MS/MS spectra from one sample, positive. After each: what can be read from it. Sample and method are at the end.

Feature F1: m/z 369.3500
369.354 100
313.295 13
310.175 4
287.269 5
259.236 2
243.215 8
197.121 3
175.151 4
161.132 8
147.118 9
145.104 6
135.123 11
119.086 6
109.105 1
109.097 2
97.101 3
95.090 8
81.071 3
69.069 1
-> Ion formula C27H45+; adduct and structure open. A better scan would help confirm this. It comes off at 4.0 min.

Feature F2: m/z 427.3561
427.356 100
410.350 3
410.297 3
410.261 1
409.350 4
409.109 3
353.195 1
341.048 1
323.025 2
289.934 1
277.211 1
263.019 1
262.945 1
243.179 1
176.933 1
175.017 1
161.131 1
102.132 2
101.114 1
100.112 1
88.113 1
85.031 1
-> Best ion formula, uncertain: C29H47O2+. It comes off at 4.2 min.

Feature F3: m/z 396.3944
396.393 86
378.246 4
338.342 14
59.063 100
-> Best ion formula, uncertain: C24H50N3O+. This ion alone may not settle the call. Much of the strong signal is not assigned to this ion. It comes off at 4.5 min.

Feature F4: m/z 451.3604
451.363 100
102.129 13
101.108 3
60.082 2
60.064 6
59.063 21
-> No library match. No confident formula. By mass alone: 102.129 C6H16N+, 101.108 C5H13N2+, 60.082 C3H10N+. It comes off at 4.7 min.

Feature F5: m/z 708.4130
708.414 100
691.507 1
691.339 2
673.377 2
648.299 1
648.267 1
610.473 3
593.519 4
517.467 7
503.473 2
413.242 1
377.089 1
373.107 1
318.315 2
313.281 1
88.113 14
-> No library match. No confident formula. Neutral losses: H2O + NH3 to 673.377. By mass alone: 88.113 C5H14N+. It comes off at 4.8 min.

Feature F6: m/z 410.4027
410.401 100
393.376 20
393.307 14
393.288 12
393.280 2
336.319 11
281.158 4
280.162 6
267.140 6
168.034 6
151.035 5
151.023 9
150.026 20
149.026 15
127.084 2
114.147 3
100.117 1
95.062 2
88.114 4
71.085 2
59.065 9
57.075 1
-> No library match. No confident formula. Neutral losses: NH3 to 393.376. By mass alone: 71.085 C5H11+. It comes off at 5.1 min.

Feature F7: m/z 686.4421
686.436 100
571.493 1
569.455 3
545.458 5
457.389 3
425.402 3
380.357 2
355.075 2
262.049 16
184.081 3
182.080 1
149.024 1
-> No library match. Ranked ion formulas (unconfirmed): C43H60NO6+ (88% of fragment height). It comes off at 5.3 min.

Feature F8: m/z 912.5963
895.573 37 C49H84O12P+ (loss of NH3)
852.497 7
727.565 45 C42H80O7P+ (loss of C7H7NO5)
652.538 7 C35H74NO9+
635.539 100
521.498 8
-> Best ion formula, uncertain: C49H87NO12P+. This ion alone may not settle the call. It comes off at 5.5 min.

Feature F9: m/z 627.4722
627.473 15 precursor
609.464 48 C35H65N2O4S+ (loss of H2O)
497.413 100
420.384 14 C27H50NO2+
341.305 27 C21H41O3+
149.074 5 C5H13N2OS+
-> Best ion formula, uncertain: C35H67N2O5S+. It comes off at 5.8 min.
Structure candidates for C35H66N2O5S [M+H]+, most likely first: CCCCCCCCC=CCCCCCCCCCCCCCC(=O)SCCNC(=O)CCNC(=O)C(O)C(C)(C)CO (in silico) (0.18); not listed (0.82)

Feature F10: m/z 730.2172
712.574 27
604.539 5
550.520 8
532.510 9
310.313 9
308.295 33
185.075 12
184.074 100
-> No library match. Ranked ion formulas (unconfirmed): C31H40NO19+ (49% of fragment height). It comes off at 6.2 min.

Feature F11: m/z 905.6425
888.619 58 C48H90NO11S+ (loss of NH3)
808.664 37 C48H90NO8+ (loss of H3NO3S)
806.561 5 C46H80NO8S+ (loss of C2H13NO3)
790.652 100
646.617 5
628.601 25 C42H78NO2+
610.592 8
264.270 5 C18H34N+
262.253 5 C18H32N+
-> Tentatively the lipid SHexCer 42:3;O2 (C48H89NO11S, [M+NH4]+). It comes off at 6.2 min.

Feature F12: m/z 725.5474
584.513 55 C39H68O3+•
583.508 5 C39H67O3+ (loss of C3H11O4P)
485.281 9
484.281 8
365.264 50
364.260 62 C22H36O4+•
362.278 100
361.274 86 C23H37O3+
280.270 4
279.271 6
266.284 7
203.177 5
-> Best ion formula, uncertain: C42H78O7P+. This ion alone may not settle the call. It comes off at 6.7 min.

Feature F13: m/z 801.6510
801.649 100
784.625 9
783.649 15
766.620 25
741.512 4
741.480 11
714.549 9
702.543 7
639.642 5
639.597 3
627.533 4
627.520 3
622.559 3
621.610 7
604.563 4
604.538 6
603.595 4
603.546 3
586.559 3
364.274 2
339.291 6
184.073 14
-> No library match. No confident formula. Neutral losses: NH3 to 784.625, C6H10O5 to 639.597. It comes off at 7.0 min.

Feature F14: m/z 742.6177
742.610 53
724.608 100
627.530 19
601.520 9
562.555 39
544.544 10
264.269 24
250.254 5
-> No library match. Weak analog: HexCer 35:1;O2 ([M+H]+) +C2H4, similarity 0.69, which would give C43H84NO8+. No confident formula. Neutral losses: H2O to 724.608, C6H12O6 to 562.555. It comes off at 7.1 min.

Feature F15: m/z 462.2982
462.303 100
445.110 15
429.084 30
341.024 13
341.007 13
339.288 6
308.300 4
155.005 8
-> Likely siloxane background ion. It comes off at 7.1 min.

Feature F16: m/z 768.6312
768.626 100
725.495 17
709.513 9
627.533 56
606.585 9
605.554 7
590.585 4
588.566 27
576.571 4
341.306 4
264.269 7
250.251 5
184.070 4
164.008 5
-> Ion formula C45H86NO8+; adduct and structure open. It comes off at 7.5 min.

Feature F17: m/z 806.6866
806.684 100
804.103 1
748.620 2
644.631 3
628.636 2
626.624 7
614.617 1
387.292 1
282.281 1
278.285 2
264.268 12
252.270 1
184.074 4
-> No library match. No confident formula. Neutral losses: C6H10O5 to 644.631, C6H12O6 to 626.624. It comes off at 8.1 min.

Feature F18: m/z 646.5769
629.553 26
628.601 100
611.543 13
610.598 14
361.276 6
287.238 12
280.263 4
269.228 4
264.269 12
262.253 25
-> Ion formula C41H76NO4+; adduct and structure open. It comes off at 8.1 min.

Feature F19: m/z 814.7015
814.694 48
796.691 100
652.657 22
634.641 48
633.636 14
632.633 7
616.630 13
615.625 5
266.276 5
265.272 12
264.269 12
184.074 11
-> Ion formula C48H94NO8+; adduct and structure open. The selected precursor is its M+2 isotope peak. It comes off at 8.3 min.

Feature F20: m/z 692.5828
692.579 100 precursor
675.577 14 C42H77NO5+•
657.568 5 C42H75NO4+•
601.520 7 C39H69O4+ (loss of C3H9NO2)
587.503 4 C38H67O4+ (loss of C4H11NO2)
577.518 35 C37H69O4+ (loss of C5H9NO2)
573.486 20 C37H65O4+ (loss of C5H13NO2)
421.332 7 C26H45O4+
419.316 10 C26H43O4+
407.313 4 C25H43O4+
397.330 8 C24H45O4+
395.315 13 C24H43O4+
393.302 8 C24H41O4+
391.308 2
390.309 3
389.304 2 C25H41O3+
343.314 2
342.308 4
341.302 3
313.273 2 C19H37O3+
282.278 1 C18H36NO+
261.221 2 C18H29O+
-> Best ion formula, uncertain: C42H78NO6+. It comes off at 8.4 min.

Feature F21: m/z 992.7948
992.799 100 precursor
948.699 2
932.667 4
932.572 3
844.667 6
817.565 6
726.571 3
726.544 6 C41H77NO7P+
724.551 4
689.624 7
589.549 11
587.538 21 C39H71O3+
585.518 6
310.325 6
310.306 6
308.296 58 C20H38NO+
306.278 30 C20H36NO+
-> C59H111NO8P+; most likely C59H110NO8P as [M+H]+. No structure assigned. Likely class: Glycerophospholipids. It comes off at 8.6 min.
Structure candidates for C59H110NO8P [M+H]+, most likely first: CCCCC=CCCCCCCCCCCCCOCC(COP(=O)(O)OCCNC(=O)CCCCCCCC=CCCCCCCCC)OC(=O)CCCCCCCC=CCC=CCCCCC (0.30); not listed (0.70)

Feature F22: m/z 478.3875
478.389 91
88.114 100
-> Best ion formula, uncertain: C29H52NO4+. It comes off at 8.7 min.

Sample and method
Run type: pooled QC
Data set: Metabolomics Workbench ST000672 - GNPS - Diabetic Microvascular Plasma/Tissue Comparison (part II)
